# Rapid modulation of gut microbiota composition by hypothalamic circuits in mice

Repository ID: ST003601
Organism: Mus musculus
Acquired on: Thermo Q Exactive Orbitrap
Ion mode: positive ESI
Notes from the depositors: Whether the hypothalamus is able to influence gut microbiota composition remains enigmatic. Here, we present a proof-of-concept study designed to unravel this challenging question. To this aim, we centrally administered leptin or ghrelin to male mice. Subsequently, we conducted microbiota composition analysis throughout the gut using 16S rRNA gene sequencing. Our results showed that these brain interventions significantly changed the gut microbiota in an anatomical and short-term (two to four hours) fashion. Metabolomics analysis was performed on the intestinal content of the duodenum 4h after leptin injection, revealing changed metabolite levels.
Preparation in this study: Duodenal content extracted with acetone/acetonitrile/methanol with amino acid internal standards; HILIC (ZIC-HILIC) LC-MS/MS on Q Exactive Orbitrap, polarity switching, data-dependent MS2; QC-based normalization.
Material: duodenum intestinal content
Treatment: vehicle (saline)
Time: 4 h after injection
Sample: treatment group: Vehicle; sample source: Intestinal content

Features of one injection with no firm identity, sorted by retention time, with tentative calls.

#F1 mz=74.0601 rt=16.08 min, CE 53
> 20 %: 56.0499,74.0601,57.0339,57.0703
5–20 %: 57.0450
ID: Tentatively Aminoacetone, CC(=O)CN (C3H7NO, [M+H]+). The spectrum may be mixed.
Peak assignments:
- 74.0601 C3H8NO+ precursor
- 57.0339 C3H5O+ (loss of NH3)
- 56.0499 C3H6N+ (loss of H2O)
Candidates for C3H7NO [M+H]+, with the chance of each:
- 51% Aminoacetone, CC(=O)CN
- 49% other

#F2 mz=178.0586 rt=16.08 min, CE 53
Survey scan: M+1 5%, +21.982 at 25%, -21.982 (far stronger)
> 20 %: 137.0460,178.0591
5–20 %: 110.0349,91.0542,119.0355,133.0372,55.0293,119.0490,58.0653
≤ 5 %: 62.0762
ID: Composition C6H9N3NaO2+; not identified further. Another ion of the same compound would help confirm this.

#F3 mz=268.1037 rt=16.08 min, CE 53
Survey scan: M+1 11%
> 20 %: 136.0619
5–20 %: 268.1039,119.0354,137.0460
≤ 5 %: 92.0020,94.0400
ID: [M+H]+ of C10H13N5O4, probably Adenosine, Nc1ncnc2c1ncn2C1OC(CO)C(O)C1O.
Peak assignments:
- 268.1039 C10H14N5O4+ precursor
- 137.0460 C5H5N4O+
- 136.0619 C5H6N5+ protonated adenine
- 119.0354 C5H3N4+
- 94.0400 C4H4N3+
Candidates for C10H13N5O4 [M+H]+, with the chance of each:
- 84% Adenosine, Nc1ncnc2c1ncn2C1OC(CO)C(O)C1O
- 16% other

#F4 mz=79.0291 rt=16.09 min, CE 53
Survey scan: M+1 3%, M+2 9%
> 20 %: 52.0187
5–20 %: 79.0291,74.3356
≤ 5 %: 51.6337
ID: C4H3N2+; most likely C4H2N2 as [M+H]+. No structure assigned. This scan alone may not settle the call.
Peak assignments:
- 79.0291 C4H3N2+ precursor
- 52.0187 C3H2N+ (loss of HCN)

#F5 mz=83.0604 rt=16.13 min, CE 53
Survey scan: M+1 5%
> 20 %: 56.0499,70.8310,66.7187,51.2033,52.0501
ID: Composition C4H7N2+; not identified further. May be an in-source fragment. Some main peaks are unassigned, so the spectrum may be mixed.

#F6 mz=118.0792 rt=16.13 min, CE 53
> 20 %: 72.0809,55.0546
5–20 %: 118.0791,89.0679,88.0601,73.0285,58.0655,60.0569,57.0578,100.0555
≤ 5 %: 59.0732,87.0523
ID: Unassigned. The spectrum may be mixed.

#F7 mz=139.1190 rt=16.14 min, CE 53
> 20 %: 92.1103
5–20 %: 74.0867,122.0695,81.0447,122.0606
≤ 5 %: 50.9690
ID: Unknown.

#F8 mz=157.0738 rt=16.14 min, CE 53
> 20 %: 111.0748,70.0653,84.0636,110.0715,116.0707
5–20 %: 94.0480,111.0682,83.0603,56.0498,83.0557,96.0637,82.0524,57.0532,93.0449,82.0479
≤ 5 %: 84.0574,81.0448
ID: Fragments with one fitting formula: 116.0707 C5H10NO2+, 110.0715 C5H8N3+, 93.0449 C5H5N2+, 83.0603 C4H7N2+, 56.0498 C3H6N+. Commonly read as 110.0715 (histidine immonium), though other structures fit. The spectrum may be mixed.

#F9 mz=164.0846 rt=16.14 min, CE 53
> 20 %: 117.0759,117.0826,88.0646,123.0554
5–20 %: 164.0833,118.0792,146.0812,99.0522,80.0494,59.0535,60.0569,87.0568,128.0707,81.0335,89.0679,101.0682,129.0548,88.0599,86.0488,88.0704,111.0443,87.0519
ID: Fragments with one fitting formula: 111.0443 C6H7O2+.

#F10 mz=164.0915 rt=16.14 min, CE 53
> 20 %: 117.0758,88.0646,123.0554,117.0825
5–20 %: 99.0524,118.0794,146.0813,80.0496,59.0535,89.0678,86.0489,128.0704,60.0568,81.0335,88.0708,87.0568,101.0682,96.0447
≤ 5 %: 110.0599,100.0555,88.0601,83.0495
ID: Tentative composition C6H14NO4+. Another ion of the same compound would help confirm this. Some main peaks are unassigned, so the spectrum may be mixed. The spectrum may be mixed.

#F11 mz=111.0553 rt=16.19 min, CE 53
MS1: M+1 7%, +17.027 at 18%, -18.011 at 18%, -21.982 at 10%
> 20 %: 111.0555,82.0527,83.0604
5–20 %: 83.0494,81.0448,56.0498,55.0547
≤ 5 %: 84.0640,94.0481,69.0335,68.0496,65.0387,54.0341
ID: [M+H]+ of C5H6N2O, probably Imidazole-4-acetaldehyde, O=CCc1c[nH]cn1.
Peak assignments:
- 111.0555 C5H7N2O+ precursor
- 83.0604 C4H7N2+ (loss of CO)
- 81.0448 C4H5N2+ (loss of CH2O)
- 69.0335 C4H5O+ (loss of CH2N2)
- 68.0496 C4H6N+ (loss of HNCO)
- 56.0498 C3H6N+ (loss of C2HNO)
- 55.0547 C4H7+ (loss of CN2O)
- 54.0341 C3H4N+ (loss of C2H3NO)
Candidates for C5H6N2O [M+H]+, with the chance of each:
- 81% Imidazole-4-acetaldehyde, O=CCc1c[nH]cn1
- 19% other

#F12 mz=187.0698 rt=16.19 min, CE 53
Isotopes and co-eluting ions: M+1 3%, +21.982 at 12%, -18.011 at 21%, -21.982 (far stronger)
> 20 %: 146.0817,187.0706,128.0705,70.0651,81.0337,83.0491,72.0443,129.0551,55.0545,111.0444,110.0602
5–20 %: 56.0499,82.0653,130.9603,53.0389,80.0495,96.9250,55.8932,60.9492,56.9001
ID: Fragments with one fitting formula: 128.0705 C6H10NO2+, 111.0444 C6H7O2+, 110.0602 C6H8NO+, 83.0491 C5H7O+, 82.0653 C5H8N+, 81.0337 C5H5O+, 80.0495 C5H6N+, 72.0443 C3H6NO+, 70.0651 C4H8N+, 56.0499 C3H6N+, 55.0545 C4H7+, 53.0389 C4H5+. Commonly read as 70.0651 (proline immonium), though other structures fit.

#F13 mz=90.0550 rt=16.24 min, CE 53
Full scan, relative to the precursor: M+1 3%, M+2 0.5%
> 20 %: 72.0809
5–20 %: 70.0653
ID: Tentative composition C3H8NO2+. Some main peaks are unassigned, so the spectrum may be mixed.

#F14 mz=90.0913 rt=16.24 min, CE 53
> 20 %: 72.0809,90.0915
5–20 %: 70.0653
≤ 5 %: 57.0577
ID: [M+H]+ of C4H11NO, probably Dimethylethanolamine, CN(C)CCO. Class: Organonitrogen compounds. The spectrum may be mixed.
Peak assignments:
- 90.0915 C4H12NO+ precursor
- 72.0809 C4H10N+ (loss of H2O)
Candidates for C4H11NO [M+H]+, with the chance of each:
- 77% Dimethylethanolamine, CN(C)CCO
- 23% other

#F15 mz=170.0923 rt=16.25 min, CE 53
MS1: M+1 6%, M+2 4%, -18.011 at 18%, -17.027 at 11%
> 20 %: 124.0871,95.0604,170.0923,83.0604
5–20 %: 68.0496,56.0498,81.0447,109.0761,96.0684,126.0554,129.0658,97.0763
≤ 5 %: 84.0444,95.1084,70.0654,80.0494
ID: [M+H]+ of C7H11N3O2, probably 1-Methyl-L-histidine, Cn1cnc(CC(N)C(=O)O)c1. Class: Carboxylic acids and derivatives.
Peak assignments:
- 170.0923 C7H12N3O2+ precursor
- 129.0658 C5H9N2O2+ (loss of C2H3N)
- 126.0554 C6H8NO2+ (loss of CH4N2)
- 124.0871 C6H10N3+ (loss of CH2O2)
- 109.0761 C6H9N2+ (loss of CH3NO2)
- 97.0763 C5H9N2+ (loss of C2H3NO2)
- 95.0604 C5H7N2+ (loss of C2H5NO2)
- 84.0444 C4H6NO+ (loss of C3H6N2O)
- 83.0604 C4H7N2+ (loss of C3H5NO2)
- 81.0447 C4H5N2+ (loss of C3H7NO2)
- 70.0654 C4H8N+
- 68.0496 C4H6N+
- 56.0498 C3H6N+
Candidates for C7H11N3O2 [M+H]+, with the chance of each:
- 87% 1-Methyl-L-histidine, Cn1cnc(CC(N)C(=O)O)c1
- 13% other

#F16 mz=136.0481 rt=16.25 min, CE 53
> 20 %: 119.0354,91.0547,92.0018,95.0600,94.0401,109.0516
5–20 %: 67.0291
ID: Composition C4H7N3NaO+; not identified further. Another ion of the same compound would help confirm this. The spectrum may be mixed.

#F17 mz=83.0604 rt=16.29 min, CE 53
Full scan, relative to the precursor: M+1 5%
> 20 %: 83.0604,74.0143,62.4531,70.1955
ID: Composition C4H7N2+; not identified further. This scan alone may not settle the call.

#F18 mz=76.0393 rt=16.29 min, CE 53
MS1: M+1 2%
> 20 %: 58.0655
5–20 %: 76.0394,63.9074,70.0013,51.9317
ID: Tentative composition C2H6NO2+. Some main peaks are unassigned, so the spectrum may be mixed.

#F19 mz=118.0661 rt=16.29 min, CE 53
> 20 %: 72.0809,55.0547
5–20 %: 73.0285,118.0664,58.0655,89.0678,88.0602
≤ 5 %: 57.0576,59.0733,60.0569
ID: No annotation. The spectrum may be mixed.

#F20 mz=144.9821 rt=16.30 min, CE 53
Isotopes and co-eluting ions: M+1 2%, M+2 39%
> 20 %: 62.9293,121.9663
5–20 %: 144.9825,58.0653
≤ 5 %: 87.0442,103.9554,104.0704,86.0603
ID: Likely inorganic or metal-containing ion.

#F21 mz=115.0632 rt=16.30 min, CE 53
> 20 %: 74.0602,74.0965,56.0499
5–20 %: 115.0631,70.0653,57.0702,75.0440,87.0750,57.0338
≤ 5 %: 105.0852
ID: Fragments with one fitting formula: 75.0440 C3H7O2+, 74.0602 C3H8NO+, 70.0653 C4H8N+, 57.0702 C4H9+, 57.0338 C3H5O+, 56.0499 C3H6N+. Commonly read as 70.0653 (proline immonium), though other structures fit. The spectrum may be mixed.

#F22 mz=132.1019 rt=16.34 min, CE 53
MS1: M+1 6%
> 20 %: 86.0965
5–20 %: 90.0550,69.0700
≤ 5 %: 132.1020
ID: [M+H]+ of C6H13NO2; a weak lead is Leucine, CC(C)CC(N)C(=O)O or something close to it.
Peak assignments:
- 132.1020 C6H14NO2+ precursor
- 90.0550 C3H8NO2+ (loss of C3H6)
- 86.0965 C5H12N+ (loss of CH2O2)
- 69.0700 C5H9+ (loss of CH5NO2)
Candidates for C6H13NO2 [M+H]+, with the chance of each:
- 55% Leucine, CC(C)CC(N)C(=O)O
- 6% Isoleucine, CCC(C)C(N)C(=O)O
- 39% other
